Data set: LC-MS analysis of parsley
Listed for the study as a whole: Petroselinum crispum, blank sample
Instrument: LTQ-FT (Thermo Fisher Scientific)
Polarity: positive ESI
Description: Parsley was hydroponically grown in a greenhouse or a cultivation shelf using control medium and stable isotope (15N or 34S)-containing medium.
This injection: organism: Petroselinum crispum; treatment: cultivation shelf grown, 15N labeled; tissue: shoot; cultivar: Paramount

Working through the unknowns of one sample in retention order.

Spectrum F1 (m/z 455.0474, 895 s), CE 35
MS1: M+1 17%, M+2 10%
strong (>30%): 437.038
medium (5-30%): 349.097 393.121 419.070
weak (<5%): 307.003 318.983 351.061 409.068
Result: Neutral losses: H2O to 437.038, HCl to 419.070. Formula: undetermined. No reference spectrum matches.

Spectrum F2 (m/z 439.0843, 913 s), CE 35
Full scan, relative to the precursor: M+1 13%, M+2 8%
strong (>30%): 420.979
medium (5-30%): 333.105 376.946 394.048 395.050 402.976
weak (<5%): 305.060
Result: Likely inorganic or metal-containing ion. (p = 0.80)

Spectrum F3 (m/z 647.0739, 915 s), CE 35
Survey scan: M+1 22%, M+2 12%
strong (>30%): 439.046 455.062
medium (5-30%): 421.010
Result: Ranked ion formulas (unconfirmed): C25H27O16S2+ (score 0.11, explains 100%). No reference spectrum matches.
